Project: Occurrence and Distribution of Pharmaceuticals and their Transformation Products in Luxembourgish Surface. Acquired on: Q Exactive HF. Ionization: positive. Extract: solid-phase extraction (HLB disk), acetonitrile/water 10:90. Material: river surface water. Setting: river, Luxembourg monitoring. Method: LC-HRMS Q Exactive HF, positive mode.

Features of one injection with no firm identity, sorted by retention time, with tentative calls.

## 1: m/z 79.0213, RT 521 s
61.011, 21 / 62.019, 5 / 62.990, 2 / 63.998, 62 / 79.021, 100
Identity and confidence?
C2H6OS, seen as [M+H]+; assigned to Dimethyl sulfoxide, C[S+](C)[O-]. Confidence 0.90.
Peak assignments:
  61.011 C2H5S+ loss of H2O
  79.021 C2H7OS+ (precursor)
Chance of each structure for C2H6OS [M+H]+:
  Dimethyl sulfoxide, C[S+](C)[O-] (0.90)
  other (0.10)

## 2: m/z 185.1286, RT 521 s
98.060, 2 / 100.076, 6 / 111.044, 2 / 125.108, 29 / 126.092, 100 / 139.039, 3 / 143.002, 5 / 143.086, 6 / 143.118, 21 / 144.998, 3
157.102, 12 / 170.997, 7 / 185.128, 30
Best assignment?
[M+H]+ of C9H16N2O2, probably N-[3-(2-oxopyrrolidin-1-yl)propyl]acetamide, CC(=O)NCCCN1CCCC1=O. Class: Pyrrolidines. Confidence 0.71.
Peak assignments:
  100.076 C5H10NO+ loss of C4H7NO
  125.108 C7H13N2+ loss of C2H4O2
  126.092 C7H12NO+ loss of C2H5NO
  143.118 C7H15N2O+ loss of C2H2O
  185.128 C9H17N2O2+ (precursor)
Chance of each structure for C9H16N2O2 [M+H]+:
  N-[3-(2-oxopyrrolidin-1-yl)propyl]acetamide, CC(=O)NCCCN1CCCC1=O (0.71)
  other (0.29)

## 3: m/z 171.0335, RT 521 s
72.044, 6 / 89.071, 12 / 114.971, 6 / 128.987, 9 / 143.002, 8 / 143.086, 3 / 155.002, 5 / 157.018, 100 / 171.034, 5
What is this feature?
Likely calcium adduct ion: CaC7H10NNa+. Confidence 0.72.

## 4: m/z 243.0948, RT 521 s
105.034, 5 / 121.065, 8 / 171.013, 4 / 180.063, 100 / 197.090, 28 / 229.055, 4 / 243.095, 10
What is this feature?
Tentatively N(6)-trifluoroacetyl-lysine, NC(CCCCNC(=O)C(F)(F)F)C(=O)O (C8H13F3N2O3, [M+H]+). Confidence 0.63.
Peak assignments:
  105.034 C7H5O+
  121.065 C8H9O+
  180.063 C7H9F3NO+ loss of CH5NO2
  197.090 C7H12F3N2O+ loss of CH2O2
  243.095 C8H14F3N2O3+ (precursor)
Chance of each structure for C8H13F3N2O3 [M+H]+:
  N(6)-trifluoroacetyl-lysine, NC(CCCCNC(=O)C(F)(F)F)C(=O)O (0.63)
  other (0.37)

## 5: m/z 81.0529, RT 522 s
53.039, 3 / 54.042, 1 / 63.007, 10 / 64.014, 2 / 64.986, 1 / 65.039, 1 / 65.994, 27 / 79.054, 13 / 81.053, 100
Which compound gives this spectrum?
Tentative composition C5H6N+. The selected precursor is its M+1 isotope peak.

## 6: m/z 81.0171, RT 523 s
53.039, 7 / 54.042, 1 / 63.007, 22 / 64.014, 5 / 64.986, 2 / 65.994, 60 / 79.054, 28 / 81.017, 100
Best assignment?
Precursor loses H2O to 63.007.

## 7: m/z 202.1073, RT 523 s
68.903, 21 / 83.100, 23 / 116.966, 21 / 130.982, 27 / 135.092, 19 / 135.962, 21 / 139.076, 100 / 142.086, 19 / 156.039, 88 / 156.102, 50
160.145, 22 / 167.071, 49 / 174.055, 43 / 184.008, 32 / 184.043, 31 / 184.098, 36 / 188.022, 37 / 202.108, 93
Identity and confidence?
Composition C9H16NO4+; not identified further.

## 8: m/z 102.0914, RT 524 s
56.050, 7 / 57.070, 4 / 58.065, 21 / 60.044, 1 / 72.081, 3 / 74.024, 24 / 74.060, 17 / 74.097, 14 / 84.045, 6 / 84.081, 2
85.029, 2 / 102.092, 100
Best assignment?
Composition C5H12NO+; not identified further. Confidence 1.00.
Peak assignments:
  56.050 C3H6N+ loss of C2H6O
  57.070 C4H9+ loss of CH3NO
  58.065 C3H8N+ loss of C2H4O
  72.081 C4H10N+ loss of CH2O
  74.060 C3H8NO+ loss of C2H4
  74.097 C4H12N+ loss of CO
  84.081 C5H10N+ loss of H2O
  102.092 C5H12NO+ (precursor)

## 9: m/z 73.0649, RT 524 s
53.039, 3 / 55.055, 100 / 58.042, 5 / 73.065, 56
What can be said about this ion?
C4H9O+; most likely C4H8O as [M+H]+. No structure assigned. Confidence 0.95.
Peak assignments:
  55.055 C4H7+ loss of H2O
  73.065 C4H9O+ (precursor)
Chance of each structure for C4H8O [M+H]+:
  Butanone, CCC(C)=O (0.47)
  2-methylpropanal, CC(C)C=O (0.11)
  other (0.42)

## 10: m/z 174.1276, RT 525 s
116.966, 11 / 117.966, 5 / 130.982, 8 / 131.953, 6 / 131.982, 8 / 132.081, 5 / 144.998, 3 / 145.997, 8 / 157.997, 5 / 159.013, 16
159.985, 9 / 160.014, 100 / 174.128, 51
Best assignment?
Tentative composition C12H16N+. This ion alone may not settle the call. Some main peaks are unassigned, so the spectrum may be mixed.

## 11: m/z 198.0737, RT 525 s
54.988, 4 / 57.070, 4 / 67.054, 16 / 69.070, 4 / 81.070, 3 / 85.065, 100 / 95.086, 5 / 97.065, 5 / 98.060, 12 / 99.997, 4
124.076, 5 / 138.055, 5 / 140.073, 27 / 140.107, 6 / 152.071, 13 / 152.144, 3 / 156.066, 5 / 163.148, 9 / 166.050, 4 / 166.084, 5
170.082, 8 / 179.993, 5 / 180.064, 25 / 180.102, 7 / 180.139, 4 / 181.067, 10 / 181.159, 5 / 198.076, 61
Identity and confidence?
C9H12NO4+; most likely C9H11NO4 as [M+H]+. No structure assigned. Confidence 0.71.
Peak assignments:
  57.070 C4H9+
  67.054 C5H7+
  85.065 C5H9O+
  95.086 C7H11+
  97.065 C6H9O+
  98.060 C5H8NO+
  124.076 C7H10NO+ loss of C2H2O3
  138.055 C7H8NO2+ loss of C2H4O2
  152.071 C8H10NO2+ loss of CH2O2
  156.066 C7H10NO3+ loss of C2H2O
  170.082 C8H12NO3+ loss of CO
  198.076 C9H12NO4+ (precursor)

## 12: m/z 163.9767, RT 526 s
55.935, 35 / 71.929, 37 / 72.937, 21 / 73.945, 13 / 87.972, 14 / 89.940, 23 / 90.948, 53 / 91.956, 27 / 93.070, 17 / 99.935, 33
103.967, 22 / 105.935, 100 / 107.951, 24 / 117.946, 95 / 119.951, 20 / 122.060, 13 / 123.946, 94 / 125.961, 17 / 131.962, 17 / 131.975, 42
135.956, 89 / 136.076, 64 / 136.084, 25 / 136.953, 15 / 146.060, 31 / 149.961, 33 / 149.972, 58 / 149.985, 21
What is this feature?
Likely inorganic or metal-containing ion. Confidence 0.80.

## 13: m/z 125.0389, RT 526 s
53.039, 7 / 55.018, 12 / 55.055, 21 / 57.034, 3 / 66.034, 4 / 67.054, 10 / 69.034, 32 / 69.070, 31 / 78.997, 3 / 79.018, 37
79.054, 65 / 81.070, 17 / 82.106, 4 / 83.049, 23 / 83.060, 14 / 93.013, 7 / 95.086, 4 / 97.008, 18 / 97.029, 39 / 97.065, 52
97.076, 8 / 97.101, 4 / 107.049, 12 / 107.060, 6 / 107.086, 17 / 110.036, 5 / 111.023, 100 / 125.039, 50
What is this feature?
Precursor loses C2H4 to 97.008.

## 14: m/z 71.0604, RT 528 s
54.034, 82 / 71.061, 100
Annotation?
Tentatively Aminopropionitrile, N#CCCN or a related isomer (C3H6N2, [M+H]+). Confidence 0.51.
Peak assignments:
  54.034 C3H4N+ loss of NH3
  71.061 C3H7N2+ (precursor)
Chance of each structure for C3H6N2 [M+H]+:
  Aminopropionitrile, N#CCCN (0.48)
  other (0.52)

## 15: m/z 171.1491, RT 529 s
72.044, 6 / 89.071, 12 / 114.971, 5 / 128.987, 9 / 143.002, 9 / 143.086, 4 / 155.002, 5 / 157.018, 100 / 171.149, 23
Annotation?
Tentative composition C9H19N2O+. Some main peaks are unassigned, so the spectrum may be mixed.

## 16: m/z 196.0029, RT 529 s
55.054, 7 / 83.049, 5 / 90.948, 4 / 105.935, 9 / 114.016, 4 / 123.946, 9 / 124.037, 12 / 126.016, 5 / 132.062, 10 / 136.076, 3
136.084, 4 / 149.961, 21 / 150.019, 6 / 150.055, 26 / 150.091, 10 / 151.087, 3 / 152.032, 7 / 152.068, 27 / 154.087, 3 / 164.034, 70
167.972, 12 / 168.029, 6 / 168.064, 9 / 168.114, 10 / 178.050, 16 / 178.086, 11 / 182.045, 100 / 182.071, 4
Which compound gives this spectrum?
Likely iron adduct ion: FeC4H12O5+. A better scan would help confirm this. Confidence 0.95.

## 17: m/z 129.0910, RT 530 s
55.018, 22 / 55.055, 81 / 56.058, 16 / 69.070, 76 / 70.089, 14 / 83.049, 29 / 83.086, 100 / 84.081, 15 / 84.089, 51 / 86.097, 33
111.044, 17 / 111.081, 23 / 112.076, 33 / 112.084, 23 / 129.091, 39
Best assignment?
Precursor loses H2O to 111.081, CH2O2 to 83.086, C2H6O to 83.049, C2H4O2 to 69.070. Fragments with one fitting formula: 111.081 C7H11O+, 84.081 C5H10N+, 83.086 C6H11+, 83.049 C5H7O+, 69.070 C5H9+, 55.055 C4H7+, 55.018 C3H3O+.

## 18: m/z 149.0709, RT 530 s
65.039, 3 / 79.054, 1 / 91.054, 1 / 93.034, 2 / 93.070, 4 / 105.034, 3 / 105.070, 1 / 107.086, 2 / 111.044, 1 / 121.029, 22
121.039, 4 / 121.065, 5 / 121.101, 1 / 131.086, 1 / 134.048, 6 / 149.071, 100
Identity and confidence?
Composition C8H9N2O+; not identified further.

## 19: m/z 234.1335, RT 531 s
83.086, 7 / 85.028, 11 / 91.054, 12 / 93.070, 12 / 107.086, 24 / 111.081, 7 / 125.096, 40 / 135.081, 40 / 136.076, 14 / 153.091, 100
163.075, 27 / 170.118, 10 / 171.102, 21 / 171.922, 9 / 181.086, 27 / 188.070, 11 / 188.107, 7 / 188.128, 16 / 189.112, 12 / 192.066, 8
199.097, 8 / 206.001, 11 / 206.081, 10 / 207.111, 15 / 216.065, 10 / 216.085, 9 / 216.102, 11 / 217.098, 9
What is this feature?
C10H20NO5+; most likely C10H16O5 as [M+NH4]+. No structure assigned. Confidence 0.74.
Peak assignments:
  83.086 C6H11+
  85.028 C4H5O2+
  91.054 C7H7+
  93.070 C7H9+
  107.086 C8H11+
  111.081 C7H11O+
  125.096 C8H13O+
  135.081 C9H11O+ loss of CH9NO4
  153.091 C9H13O2+ loss of CH7NO3
  163.075 C10H11O2+ loss of H9NO3
  170.118 C9H16NO2+ loss of CH2O2 + H2O
  171.102 C9H15O3+ loss of CH5NO2
  181.086 C10H13O3+ loss of 2 H2O + NH3
  188.128 C9H18NO3+ loss of CH2O2
  189.112 C9H17O4+ loss of CH3NO
  199.097 C10H15O4+ loss of H2O + NH3
